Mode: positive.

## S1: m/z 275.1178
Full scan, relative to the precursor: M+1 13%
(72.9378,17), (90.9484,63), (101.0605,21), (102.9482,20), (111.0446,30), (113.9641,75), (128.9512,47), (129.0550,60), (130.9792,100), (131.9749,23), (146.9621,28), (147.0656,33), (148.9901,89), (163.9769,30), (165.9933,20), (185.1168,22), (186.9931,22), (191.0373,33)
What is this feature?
Likely iron adduct ion: FeC11H25NO3+. Estimated probability 0.91. RT 24.6 min. Energy setting: 30.

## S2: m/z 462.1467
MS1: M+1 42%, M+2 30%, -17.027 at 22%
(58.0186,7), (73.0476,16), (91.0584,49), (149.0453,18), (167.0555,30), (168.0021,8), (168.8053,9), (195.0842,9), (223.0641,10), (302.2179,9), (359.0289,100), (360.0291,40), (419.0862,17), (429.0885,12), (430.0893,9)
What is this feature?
Likely siloxane background ion. Estimated probability 0.95. RT 24.6 min. Energy setting: 30.

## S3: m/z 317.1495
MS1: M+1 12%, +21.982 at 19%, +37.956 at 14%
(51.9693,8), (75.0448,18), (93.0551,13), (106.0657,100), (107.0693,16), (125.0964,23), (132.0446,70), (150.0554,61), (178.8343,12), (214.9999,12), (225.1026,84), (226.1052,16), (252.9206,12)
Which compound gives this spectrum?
Best ion formula, uncertain: C17H21N2O4+. This scan alone may not settle the call. Estimated probability 0.79. RT 24.6 min. Energy setting: 30.
Ranked candidates for C17H20N2O4 [M+H]+: Nc1ccc(Cc2ccc(NC(=O)OCC(O)CO)cc2)cc1 (in silico) 0.13 | something else 0.87
Peak formulas, by exact mass: 225.1026 C14H13N2O+ (C3H8O3 lost) | 150.0554 C8H8NO2+ | 132.0446 C8H6NO+ | 125.0964 C8H13O+ | 106.0657 C7H8N+ | 93.0551 C3H9O3+ | 75.0448 C3H7O2+

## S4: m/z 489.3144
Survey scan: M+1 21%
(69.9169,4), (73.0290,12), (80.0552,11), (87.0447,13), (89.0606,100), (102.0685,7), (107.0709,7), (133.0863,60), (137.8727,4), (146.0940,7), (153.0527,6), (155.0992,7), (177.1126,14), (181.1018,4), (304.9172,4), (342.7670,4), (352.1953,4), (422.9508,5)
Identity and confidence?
No annotation. RT 24.7 min. Energy setting: 30.

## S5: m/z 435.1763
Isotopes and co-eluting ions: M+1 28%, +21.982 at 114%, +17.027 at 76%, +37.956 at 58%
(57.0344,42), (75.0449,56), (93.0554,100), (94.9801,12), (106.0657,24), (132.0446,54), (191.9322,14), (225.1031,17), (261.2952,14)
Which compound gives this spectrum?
Best ion formula, uncertain: C21H27N2O8+. Estimated probability 0.63. RT 24.7 min. Energy setting: 30.
Ranked candidates for C21H26N2O8 [M+H]+: O=C(Nc1ccc(Cc2ccc(NC(=O)OCC(O)CO)cc2)cc1)OCC(O)CO (in silico) 0.18 | something else 0.82
Peak formulas, by exact mass: 225.1031 C14H13N2O+ | 132.0446 C8H6NO+ | 106.0657 C7H8N+ | 93.0554 C3H9O3+ | 75.0449 C3H7O2+ | 57.0344 C3H5O+

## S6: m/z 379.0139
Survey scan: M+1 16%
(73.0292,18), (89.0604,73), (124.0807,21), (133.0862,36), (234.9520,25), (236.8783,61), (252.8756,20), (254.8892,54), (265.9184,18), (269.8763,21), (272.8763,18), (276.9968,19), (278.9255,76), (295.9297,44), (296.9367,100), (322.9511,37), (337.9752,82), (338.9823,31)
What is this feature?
Likely inorganic or metal-containing ion. Estimated probability 0.80. RT 24.9 min. Energy setting: 30.

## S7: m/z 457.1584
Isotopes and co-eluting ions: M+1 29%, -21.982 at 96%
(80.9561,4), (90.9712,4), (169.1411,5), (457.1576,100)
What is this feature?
Composition C21H26N2NaO8+; not identified further. Another ion of the same compound would help confirm this. RT 24.9 min. Energy setting: 30.

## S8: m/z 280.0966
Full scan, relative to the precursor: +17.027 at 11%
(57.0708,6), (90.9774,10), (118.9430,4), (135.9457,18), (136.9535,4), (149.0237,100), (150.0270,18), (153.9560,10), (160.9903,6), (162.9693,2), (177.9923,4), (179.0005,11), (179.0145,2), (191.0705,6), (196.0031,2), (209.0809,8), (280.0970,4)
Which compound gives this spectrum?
Ranked ion formulas (unconfirmed): C17H14NO3+ 0.12. RT 24.9 min. Energy setting: 30.

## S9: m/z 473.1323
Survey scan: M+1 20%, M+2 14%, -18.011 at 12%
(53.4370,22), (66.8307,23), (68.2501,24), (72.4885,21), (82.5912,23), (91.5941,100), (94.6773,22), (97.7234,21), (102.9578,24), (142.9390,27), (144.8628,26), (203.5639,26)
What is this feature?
Composition C21H26KN2O8+; not identified further. Another ion of the same compound would help confirm this. Much of the strong signal is not assigned to this ion. RT 24.9 min. Energy setting: 30.

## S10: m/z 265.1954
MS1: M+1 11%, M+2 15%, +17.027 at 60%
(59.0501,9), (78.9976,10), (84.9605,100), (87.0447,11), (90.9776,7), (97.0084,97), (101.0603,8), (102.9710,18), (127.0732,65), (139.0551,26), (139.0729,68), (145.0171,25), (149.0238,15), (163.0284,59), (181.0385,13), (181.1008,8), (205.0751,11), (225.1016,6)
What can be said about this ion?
Not annotated. RT 25.0 min. Energy setting: 30.

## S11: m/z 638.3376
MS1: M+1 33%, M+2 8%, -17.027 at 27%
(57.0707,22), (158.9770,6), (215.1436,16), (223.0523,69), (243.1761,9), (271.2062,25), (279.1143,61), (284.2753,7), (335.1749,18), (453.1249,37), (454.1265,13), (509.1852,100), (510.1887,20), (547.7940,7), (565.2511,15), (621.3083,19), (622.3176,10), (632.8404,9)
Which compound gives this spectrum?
Composition C33H54NO7P2+; not identified further. Estimated probability 0.90. RT 25.1 min. Energy setting: 30.
Peak formulas, by exact mass: 565.2511 C29H43O7P2+ (C4H11N lost) | 453.1249 C21H27O7P2+ | 335.1749 C12H33O6P2+ | 279.1143 C15H20O3P+ | 271.2062 C19H27O+ | 243.1761 C17H23O+ | 223.0523 C11H12O3P+ | 215.1436 C15H19O+ | 57.0707 C4H9+

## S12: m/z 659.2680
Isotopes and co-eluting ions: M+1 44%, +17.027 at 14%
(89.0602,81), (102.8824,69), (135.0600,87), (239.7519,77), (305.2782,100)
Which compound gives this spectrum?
Best ion formula, uncertain: C33H50KO7P2+. Another ion of the same compound would help confirm this. Much of the strong signal is not assigned to this ion. RT 25.1 min. Energy setting: 30.

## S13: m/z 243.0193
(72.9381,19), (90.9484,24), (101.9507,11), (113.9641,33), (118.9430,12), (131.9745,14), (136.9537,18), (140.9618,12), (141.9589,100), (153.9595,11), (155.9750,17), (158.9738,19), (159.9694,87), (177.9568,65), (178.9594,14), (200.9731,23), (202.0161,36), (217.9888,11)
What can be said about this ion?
Likely inorganic or metal-containing ion. Estimated probability 0.80. RT 25.1 min. Energy setting: 30.

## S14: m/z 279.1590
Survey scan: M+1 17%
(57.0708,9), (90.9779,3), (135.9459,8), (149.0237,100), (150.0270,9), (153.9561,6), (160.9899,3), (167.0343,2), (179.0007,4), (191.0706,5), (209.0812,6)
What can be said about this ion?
Ion C16H23O4+, likely [M+H]+ of C16H22O4; structure open. Likely class: Benzene and substituted derivatives. This scan alone may not settle the call. Estimated probability 0.93. RT 25.1 min. Energy setting: 30.
Ranked candidates for C16H22O4 [M+H]+: Dibutyl phthalate, CCCCOC(=O)c1ccccc1C(=O)OCCCC 0.30 | Diisobutyl phthalate, CC(C)COC(=O)c1ccccc1C(=O)OCC(C)C 0.08 | something else 0.62
Peak formulas, by exact mass: 209.0812 C11H13O4+ (C5H10 lost) | 191.0706 C11H11O3+ (C5H12O lost) | 149.0237 C8H5O3+ | 57.0708 C4H9+

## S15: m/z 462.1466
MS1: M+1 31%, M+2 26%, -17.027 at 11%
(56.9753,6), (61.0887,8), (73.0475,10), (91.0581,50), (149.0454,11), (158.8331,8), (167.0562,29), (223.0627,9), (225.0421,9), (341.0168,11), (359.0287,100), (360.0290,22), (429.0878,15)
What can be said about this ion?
Likely siloxane background ion. Estimated probability 0.95. RT 25.2 min. Energy setting: 30.

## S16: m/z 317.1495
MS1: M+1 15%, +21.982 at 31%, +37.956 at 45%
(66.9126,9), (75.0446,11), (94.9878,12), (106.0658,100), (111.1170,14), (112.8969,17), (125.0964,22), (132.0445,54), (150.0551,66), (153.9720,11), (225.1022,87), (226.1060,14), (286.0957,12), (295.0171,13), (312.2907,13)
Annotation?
Ion C17H21N2O4+, likely [M+H]+ of C17H20N2O4; structure open. Estimated probability 0.71. RT 25.3 min. Energy setting: 30.
Ranked candidates for C17H20N2O4 [M+H]+: Nc1ccc(Cc2ccc(NC(=O)OCC(O)CO)cc2)cc1 (in silico) 0.18 | something else 0.82
Peak formulas, by exact mass: 225.1022 C14H13N2O+ (C3H8O3 lost) | 150.0551 C8H8NO2+ | 132.0445 C8H6NO+ | 125.0964 C8H13O+ | 111.1170 C8H15+ | 106.0658 C7H8N+ | 75.0446 C3H7O2+

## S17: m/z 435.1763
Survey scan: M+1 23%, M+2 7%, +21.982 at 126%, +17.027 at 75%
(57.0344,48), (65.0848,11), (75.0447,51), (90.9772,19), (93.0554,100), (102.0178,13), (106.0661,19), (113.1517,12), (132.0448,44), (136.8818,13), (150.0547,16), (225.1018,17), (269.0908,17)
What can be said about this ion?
Best ion formula, uncertain: C21H27N2O8+. Estimated probability 0.63. RT 25.3 min. Energy setting: 30.
Ranked candidates for C21H26N2O8 [M+H]+: O=C(Nc1ccc(Cc2ccc(NC(=O)OCC(O)CO)cc2)cc1)OCC(O)CO (in silico) 0.18 | something else 0.82
Peak formulas, by exact mass: 269.0908 C12H15NO6+• | 150.0547 C8H8NO2+ | 132.0448 C8H6NO+ | 106.0661 C7H8N+ | 93.0554 C3H9O3+ | 75.0447 C3H7O2+ | 57.0344 C3H5O+

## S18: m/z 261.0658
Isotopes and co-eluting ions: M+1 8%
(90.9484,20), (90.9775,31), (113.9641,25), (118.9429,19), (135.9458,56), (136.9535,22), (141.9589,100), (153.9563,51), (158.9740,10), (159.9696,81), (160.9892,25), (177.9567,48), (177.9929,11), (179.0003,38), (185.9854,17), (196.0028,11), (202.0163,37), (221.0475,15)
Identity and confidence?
Likely iron adduct ion: FeC9H19NO4+. Estimated probability 0.83. RT 25.3 min. Energy setting: 30.

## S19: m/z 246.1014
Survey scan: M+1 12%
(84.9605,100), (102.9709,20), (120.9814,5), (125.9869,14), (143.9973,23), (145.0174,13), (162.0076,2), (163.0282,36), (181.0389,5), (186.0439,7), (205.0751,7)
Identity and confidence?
Likely calcium adduct ion: CaC9H20NO4+. Estimated probability 0.85. RT 25.4 min. Energy setting: 30.

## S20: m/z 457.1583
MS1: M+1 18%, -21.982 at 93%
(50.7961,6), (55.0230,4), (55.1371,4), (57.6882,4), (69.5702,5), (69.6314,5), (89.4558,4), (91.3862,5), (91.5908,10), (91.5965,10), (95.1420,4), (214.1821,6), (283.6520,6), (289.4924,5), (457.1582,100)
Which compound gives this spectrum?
Composition C21H26N2NaO8+; not identified further. Another ion of the same compound would help confirm this. RT 25.4 min. Energy setting: 30.

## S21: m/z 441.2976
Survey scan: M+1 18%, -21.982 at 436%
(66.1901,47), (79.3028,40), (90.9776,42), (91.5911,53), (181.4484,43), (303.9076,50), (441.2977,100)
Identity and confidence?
Composition C26H42NaO4+; not identified further. Another ion of the same compound would help confirm this. Much of the strong signal is not assigned to this ion. RT 25.4 min. Energy setting: 30.

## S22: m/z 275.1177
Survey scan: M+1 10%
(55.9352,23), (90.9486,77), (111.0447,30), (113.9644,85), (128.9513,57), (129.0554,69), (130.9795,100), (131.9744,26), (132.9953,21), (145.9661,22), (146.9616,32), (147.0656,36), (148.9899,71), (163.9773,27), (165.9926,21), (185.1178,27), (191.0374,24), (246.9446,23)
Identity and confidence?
Likely iron adduct ion: FeC11H25NO3+. Estimated probability 0.91. RT 25.5 min. Energy setting: 30.

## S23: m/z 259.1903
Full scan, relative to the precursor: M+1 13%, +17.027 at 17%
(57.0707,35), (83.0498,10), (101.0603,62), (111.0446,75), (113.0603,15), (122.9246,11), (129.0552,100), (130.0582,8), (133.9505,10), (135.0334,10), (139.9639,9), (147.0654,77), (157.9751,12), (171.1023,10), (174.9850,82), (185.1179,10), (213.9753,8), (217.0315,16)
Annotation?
Tentatively dibutyladipate, CCCCOC(=O)CCCCC(=O)OCCCC (C14H26O4, [M+H]+). Likely class: Fatty Acyls. Estimated probability 0.55. RT 25.5 min. Energy setting: 30.
Ranked candidates for C14H26O4 [M+H]+: dibutyladipate, CCCCOC(=O)CCCCC(=O)OCCCC 0.55 | Diisobutyl adipate, CC(C)COC(=O)CCCCC(=O)OCC(C)C 0.19 | something else 0.26
Peak formulas, by exact mass: 185.1179 C10H17O3+ (C4H10O lost) | 171.1023 C9H15O3+ (C5H12O lost) | 147.0654 C6H11O4+ | 129.0552 C6H9O3+ | 113.0603 C6H9O2+ | 111.0446 C6H7O2+ | 101.0603 C5H9O2+ | 83.0498 C5H7O+ | 57.0707 C4H9+

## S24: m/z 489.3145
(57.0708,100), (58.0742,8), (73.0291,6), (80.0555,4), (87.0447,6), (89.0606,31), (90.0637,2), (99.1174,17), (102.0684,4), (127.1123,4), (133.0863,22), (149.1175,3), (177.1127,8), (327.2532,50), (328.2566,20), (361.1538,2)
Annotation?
No confident match or formula. The spectrum may be mixed. RT 25.6 min. Energy setting: 30.

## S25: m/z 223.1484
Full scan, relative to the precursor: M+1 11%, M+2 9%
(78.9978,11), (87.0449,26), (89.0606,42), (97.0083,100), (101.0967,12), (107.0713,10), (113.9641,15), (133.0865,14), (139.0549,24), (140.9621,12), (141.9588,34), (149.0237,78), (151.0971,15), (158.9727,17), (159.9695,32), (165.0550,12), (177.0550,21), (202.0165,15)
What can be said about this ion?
Unassigned. RT 25.6 min. Energy setting: 30.

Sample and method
Study organism: Reticulitermes speratus
Mass spectrometer: Q Exactive
Sample: organism: Reticulitermes speratus; isolate: SMC_MT552; tissue: Soldier midgut content
